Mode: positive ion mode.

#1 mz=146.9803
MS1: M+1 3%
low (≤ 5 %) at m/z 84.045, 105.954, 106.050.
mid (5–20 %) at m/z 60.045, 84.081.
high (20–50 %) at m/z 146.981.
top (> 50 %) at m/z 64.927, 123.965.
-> Reads as inorganic or metal-containing ion. (p = 0.80). RT = 15.8 min Collision energy 53.

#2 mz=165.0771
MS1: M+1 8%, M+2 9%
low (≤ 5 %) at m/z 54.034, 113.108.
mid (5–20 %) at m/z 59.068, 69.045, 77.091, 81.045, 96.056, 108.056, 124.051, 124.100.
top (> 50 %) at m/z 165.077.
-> Best ion formula, uncertain: C7H9N4O+. Likely class: Imidazopyrimidines. (p = 0.84). RT = 15.8 min Collision energy 53.
Peak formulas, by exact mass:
  54.034 C3H4N+
  69.045 C3H5N2+
  81.045 C4H5N2+
  96.056 C4H6N3+
  108.056 C5H6N3+
  124.051 C5H6N3O+
  165.077 C7H9N4O+ precursor

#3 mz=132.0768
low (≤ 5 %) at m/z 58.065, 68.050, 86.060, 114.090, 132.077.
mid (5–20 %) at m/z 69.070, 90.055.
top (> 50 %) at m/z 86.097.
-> The ion is C4H10N3O2+. Some main peaks are unassigned, so the spectrum may be mixed. The spectrum may be mixed. RT = 15.8 min Collision energy 53.

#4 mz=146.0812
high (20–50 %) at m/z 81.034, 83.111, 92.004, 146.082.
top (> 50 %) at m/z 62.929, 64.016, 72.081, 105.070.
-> Best ion formula, uncertain: C6H12NO3+. The spectrum may be mixed. RT = 15.8 min Collision energy 53.

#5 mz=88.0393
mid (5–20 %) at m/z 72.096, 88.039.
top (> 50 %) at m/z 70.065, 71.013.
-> The ion is C3H6NO2+. The spectrum may be mixed. RT = 15.8 min Collision energy 53.

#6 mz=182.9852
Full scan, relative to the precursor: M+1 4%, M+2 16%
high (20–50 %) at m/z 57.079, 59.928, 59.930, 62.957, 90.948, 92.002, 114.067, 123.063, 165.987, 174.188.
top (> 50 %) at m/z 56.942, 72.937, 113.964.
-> Reads as inorganic or metal-containing ion. (p = 0.65). RT = 15.8 min Collision energy 53.

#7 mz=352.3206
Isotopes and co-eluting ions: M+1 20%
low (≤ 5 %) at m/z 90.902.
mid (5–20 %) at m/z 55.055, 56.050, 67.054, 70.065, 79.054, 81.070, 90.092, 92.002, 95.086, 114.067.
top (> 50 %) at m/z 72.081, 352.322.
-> Tentatively 2-(dimethylamino)ethyl (9Z,12Z)-octadeca-9,12-dienoate, CCCCCC=CCC=CCCCCCCCC(=O)OCCN(C)C or a related isomer (C22H41NO2, [M+H]+). Likely class: Fatty Acyls. (p = 0.56). RT = 15.8 min Collision energy 53.
Peak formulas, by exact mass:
  55.055 C4H7+
  56.050 C3H6N+
  67.054 C5H7+
  70.065 C4H8N+
  72.081 C4H10N+
  79.054 C6H7+
  81.070 C6H9+
  90.092 C4H12NO+
  95.086 C7H11+
  352.322 C22H42NO2+ precursor
Ranked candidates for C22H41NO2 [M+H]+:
  2-(dimethylamino)ethyl (9Z,12Z)-octadeca-9,12-dienoate, CCCCCC=CCC=CCCCCCCCC(=O)OCCN(C)C: 56%
  N-(1-hydroxybutan-2-yl)octadeca-9,12-dienamide, CCCCCC=CCC=CCCCCCCCC(=O)NC(CC)CO: 5%
  other: 39%

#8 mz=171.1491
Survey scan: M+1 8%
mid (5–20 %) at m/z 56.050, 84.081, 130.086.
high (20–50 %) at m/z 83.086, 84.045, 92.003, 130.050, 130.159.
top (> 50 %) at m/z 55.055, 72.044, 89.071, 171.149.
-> Tentatively 3-Cyclohexyl-1,1-dimethylurea, CN(C)C(=O)NC1CCCCC1 (C9H18N2O, [M+H]+). (p = 0.61). RT = 15.8 min Collision energy 53.
Peak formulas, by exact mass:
  55.055 C4H7+
  56.050 C3H6N+
  72.044 C3H6NO+
  83.086 C6H11+
  84.045 C4H6NO+
  84.081 C5H10N+
  89.071 C3H9N2O+
  171.149 C9H19N2O+ precursor
Ranked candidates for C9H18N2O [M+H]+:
  3-Cyclohexyl-1,1-dimethylurea, CN(C)C(=O)NC1CCCCC1: 61%
  N,N,4,4,6-pentamethyl-5,6-dihydro-1,3-oxazin-2-amine, CC1CC(C)(C)N=C(N(C)C)O1: 10%
  other: 29%

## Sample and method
Acquired on: Thermo Q Exactive Orbitrap
Run type: pooled QC
Run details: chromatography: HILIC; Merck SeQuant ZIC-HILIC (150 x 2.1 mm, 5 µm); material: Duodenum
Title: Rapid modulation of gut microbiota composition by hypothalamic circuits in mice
